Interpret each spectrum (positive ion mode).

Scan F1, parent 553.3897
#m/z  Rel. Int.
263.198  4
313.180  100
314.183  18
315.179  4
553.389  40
Ion C30H58NaO5S+, likely [M+Na]+ of C30H58O5S; structure open. RT = 6.6 min.
Peak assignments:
- 263.198: C15H28NaO2+
- 313.180: C15H30NaO3S+
- 553.389: C30H58NaO5S+ (precursor)
Ranked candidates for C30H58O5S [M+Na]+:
- 37% Didodecyl 3,3'-sulphinylbispropionate, CCCCCCCCCCCCOC(=O)CC[S+]([O-])CCC(=O)OCCCCCCCCCCCC
- 63% something else

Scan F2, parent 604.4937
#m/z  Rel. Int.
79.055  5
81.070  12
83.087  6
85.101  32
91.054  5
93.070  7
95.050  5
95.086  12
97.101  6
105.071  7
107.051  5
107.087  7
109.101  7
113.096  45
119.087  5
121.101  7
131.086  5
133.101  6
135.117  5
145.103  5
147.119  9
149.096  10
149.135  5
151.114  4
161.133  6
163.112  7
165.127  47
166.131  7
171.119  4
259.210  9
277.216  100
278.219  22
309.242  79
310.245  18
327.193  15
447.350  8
Ion C37H66NO5+, likely [M+NH4]+ of C37H62O5; structure open. RT = 6.6 min.
Peak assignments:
- 79.055: C6H7+
- 81.070: C6H9+
- 83.087: C6H11+
- 85.101: C6H13+
- 91.054: C7H7+
- 93.070: C7H9+
- 95.050: C6H7O+
- 95.086: C7H11+
- 97.101: C7H13+
- 109.101: C8H13+
- 113.096: C7H13O+
- 121.101: C9H13+
- 131.086: C10H11+
- 133.101: C10H13+
- 135.117: C10H15+
- 149.096: C10H13O+
- 161.133: C12H17+
- 163.112: C11H15O+
- 165.127: C11H17O+
- 277.216: C18H29O2+
- 309.242: C19H33O3+
- 447.350: C28H47O4+

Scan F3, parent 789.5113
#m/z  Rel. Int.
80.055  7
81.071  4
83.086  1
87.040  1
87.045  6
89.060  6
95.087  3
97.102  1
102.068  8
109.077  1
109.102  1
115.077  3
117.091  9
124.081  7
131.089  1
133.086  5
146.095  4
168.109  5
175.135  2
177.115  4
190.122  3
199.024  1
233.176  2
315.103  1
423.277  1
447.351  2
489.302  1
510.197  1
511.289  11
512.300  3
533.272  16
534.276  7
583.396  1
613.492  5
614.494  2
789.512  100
Small ions: 109.102 C8H13+, 109.077 C6H9N2+, 97.102 C7H13+, 95.087 C7H11+, 89.060 C4H9O2+, 87.045 C4H7O2+, 83.086 C6H11+, 81.071 C6H9+. Often a marker: 89.060 (polyethylene glycol unit); isomers are possible. No confident formula. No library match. RT = 6.6 min

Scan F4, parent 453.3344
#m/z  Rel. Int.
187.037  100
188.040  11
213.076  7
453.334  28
Ion C28H46NaO3+, likely [M+Na]+ of C28H46O3; structure open. Another ion of the same compound would help confirm this. RT = 6.6 min.
Peak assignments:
- 187.037: C9H8NaO3+
- 453.334: C28H46NaO3+ (precursor)

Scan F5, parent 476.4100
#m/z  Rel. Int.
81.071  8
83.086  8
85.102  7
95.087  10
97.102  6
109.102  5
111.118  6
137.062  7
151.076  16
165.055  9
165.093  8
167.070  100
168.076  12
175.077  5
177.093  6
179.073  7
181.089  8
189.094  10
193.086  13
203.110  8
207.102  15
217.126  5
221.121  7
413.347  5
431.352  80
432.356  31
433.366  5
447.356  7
Best ion formula, uncertain: C30H54NO3+. The call may need more than this one scan. RT = 6.6 min.
Peak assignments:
- 81.071: C6H9+
- 83.086: C6H11+
- 85.102: C6H13+
- 95.087: C7H11+
- 97.102: C7H13+
- 109.102: C8H13+
- 151.076: C9H11O2+
- 165.055: C9H9O3+
- 167.070: C9H11O3+
- 193.086: C11H13O3+
- 207.102: C12H15O3+
- 431.352: C28H47O3+ (C2H7N lost)
- 433.366: C28H49O3+ (C2H5N lost)

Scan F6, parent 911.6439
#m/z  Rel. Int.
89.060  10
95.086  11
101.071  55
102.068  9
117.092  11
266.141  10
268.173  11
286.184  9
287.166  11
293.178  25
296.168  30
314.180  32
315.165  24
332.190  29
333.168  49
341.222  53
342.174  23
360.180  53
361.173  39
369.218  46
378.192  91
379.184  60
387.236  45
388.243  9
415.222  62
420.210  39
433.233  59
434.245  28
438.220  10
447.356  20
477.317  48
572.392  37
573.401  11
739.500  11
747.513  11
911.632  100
Small ions: 117.092 C6H13O2+, 101.071 C4H9N2O+, 95.086 C7H11+, 89.060 C4H9O2+. No confident formula. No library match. RT = 6.7 min

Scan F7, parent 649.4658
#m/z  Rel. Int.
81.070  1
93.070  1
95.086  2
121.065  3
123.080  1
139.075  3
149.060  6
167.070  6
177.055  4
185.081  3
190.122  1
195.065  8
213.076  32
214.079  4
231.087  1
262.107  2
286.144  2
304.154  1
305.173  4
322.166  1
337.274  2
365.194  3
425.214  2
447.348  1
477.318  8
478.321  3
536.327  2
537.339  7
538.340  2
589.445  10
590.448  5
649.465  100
Ion C36H66NaO8+, likely [M+Na]+ of C36H66O8; structure open. Class: Carboxylic acids and derivatives. This scan alone may not settle the call. RT = 6.7 min.
Peak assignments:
- 81.070: C6H9+
- 95.086: C7H11+
- 121.065: C8H9O+
- 139.075: C8H11O2+
- 149.060: C9H9O2+
- 167.070: C9H11O3+
- 177.055: C10H9O3+
- 185.081: C9H13O4+
- 195.065: C10H11O4+
- 213.076: C10H13O5+
- 365.194: C18H30NaO6+
- 425.214: C20H34NaO8+
- 477.318: C26H46NaO6+
- 537.339: C28H50NaO8+
- 589.445: C34H62NaO6+ (C2H4O2 lost)
- 649.465: C36H66NaO8+ (precursor)

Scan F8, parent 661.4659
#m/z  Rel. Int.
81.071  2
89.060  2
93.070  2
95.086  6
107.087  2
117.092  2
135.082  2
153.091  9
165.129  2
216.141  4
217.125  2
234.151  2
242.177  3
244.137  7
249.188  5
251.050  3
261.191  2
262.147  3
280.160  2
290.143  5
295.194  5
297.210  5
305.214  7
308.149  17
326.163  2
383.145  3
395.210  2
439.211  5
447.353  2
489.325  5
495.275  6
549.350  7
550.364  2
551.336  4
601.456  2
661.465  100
Best ion formula, uncertain: C37H66NaO8+. The call may need more than this one scan. RT = 6.7 min

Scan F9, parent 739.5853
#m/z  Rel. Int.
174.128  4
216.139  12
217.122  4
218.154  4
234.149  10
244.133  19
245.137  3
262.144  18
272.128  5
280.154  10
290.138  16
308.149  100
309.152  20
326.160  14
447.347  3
Formula candidates: C42H79N2O8+ 0.12. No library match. RT = 6.7 min

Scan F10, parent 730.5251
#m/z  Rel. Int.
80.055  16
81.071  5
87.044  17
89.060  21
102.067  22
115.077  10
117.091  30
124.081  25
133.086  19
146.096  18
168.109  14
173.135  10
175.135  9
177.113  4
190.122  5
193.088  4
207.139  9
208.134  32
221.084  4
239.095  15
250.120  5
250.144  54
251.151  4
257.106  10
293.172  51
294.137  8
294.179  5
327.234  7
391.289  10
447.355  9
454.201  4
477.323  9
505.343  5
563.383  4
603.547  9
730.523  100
Small ions: 146.096 C10H12N+, 89.060 C4H9O2+, 87.044 C4H7O2+, 81.071 C6H9+. Often a marker: 89.060 (polyethylene glycol unit); isomers are possible. No confident formula. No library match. RT = 6.7 min

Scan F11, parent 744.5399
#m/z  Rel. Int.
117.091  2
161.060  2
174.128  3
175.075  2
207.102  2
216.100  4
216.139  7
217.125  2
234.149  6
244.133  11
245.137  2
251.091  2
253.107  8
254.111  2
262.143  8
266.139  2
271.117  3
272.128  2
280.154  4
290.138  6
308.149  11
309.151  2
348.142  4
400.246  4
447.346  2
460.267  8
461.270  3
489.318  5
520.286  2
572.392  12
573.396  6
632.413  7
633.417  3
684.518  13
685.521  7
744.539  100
Mass differences fit C2H4O2 to 684.518. Small ions: 174.128 C12H16N+. No confident formula. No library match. RT = 6.7 min

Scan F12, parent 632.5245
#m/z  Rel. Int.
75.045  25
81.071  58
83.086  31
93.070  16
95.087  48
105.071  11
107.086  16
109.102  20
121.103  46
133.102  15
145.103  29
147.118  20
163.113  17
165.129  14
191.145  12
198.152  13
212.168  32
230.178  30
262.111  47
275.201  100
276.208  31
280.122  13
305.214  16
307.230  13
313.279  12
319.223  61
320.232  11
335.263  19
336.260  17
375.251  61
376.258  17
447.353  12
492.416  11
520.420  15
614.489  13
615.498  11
Best ion formula, uncertain: C39H70NO5+. RT = 6.7 min.
Peak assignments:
- 75.045: C3H7O2+
- 81.071: C6H9+
- 83.086: C6H11+
- 93.070: C7H9+
- 95.087: C7H11+
- 105.071: C8H9+
- 107.086: C8H11+
- 109.102: C8H13+
- 133.102: C10H13+
- 275.201: C18H27O2+
- 276.208: C18H28O2+•
- 305.214: C22H27N+•
- 307.230: C22H29N+•
- 335.263: C24H33N+•
- 375.251: C23H35O4+
- 492.416: C31H56O4+•
- 614.489: C39H66O5+•
- 615.498: C39H67O5+ (NH3 lost)

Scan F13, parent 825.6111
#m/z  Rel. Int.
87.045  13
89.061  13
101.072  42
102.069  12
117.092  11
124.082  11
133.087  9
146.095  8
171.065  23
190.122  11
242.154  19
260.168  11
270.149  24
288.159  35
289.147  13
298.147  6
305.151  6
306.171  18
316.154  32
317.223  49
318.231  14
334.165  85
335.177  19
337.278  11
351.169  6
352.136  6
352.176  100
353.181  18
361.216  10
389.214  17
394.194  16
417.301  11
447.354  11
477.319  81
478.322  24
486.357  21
Small ions: 101.072 C4H9N2O+, 89.061 C4H9O2+, 87.045 C4H7O2+. No confident formula. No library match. RT = 6.7 min

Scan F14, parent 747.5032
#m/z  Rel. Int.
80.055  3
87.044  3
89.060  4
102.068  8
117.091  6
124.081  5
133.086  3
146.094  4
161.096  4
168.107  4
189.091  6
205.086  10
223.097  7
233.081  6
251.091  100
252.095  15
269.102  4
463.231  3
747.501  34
Best ion formula, uncertain: C43H71O10+. RT = 6.7 min.
Peak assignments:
- 117.091: C6H13O2+
- 189.091: C12H13O2+
- 205.086: C12H13O3+
- 223.097: C12H15O4+
- 233.081: C13H13O4+
- 251.091: C13H15O5+
- 747.501: C43H71O10+ (precursor)

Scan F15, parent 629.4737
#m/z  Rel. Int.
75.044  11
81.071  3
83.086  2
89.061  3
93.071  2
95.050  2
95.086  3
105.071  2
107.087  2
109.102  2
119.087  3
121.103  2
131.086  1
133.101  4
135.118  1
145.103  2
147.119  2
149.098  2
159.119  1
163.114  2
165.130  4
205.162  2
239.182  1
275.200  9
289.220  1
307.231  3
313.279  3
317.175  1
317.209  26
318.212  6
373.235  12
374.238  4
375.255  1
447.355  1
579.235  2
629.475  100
Best ion formula, uncertain: C37H66NaO6+. RT = 6.8 min.
Peak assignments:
- 75.044: C3H7O2+
- 81.071: C6H9+
- 83.086: C6H11+
- 93.071: C7H9+
- 95.050: C6H7O+
- 95.086: C7H11+
- 133.101: C10H13+
- 317.175: C19H25O4+
- 317.209: C18H30NaO3+
- 373.235: C21H34NaO4+
- 629.475: C37H66NaO6+ (precursor)

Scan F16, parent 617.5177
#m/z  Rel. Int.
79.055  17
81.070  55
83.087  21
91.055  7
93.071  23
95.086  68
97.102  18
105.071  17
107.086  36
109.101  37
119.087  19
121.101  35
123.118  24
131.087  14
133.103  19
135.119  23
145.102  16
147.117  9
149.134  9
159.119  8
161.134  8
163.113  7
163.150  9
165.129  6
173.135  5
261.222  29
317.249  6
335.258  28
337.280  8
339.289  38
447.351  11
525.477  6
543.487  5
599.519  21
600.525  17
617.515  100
Best ion formula, uncertain: C39H69O5+. RT = 6.8 min.
Peak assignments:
- 79.055: C6H7+
- 81.070: C6H9+
- 83.087: C6H11+
- 91.055: C7H7+
- 93.071: C7H9+
- 95.086: C7H11+
- 105.071: C8H9+
- 107.086: C8H11+
- 109.101: C8H13+
- 121.101: C9H13+
- 147.117: C11H15+
- 261.222: C18H29O+
- 317.249: C21H33O2+
- 335.258: C21H35O3+
- 339.289: C21H39O3+
- 617.515: C39H69O5+ (precursor)

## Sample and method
Source: Zea mays
MS platform: Q-Exactive
Preparation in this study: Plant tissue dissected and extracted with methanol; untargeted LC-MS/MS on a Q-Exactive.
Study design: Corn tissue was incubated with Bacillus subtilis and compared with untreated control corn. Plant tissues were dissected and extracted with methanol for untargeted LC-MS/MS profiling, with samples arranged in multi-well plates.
Material: corn plant tissue
Extract: methanol
Treatment: untreated control
Study: Corn-Bacillus Interaction V
Tags: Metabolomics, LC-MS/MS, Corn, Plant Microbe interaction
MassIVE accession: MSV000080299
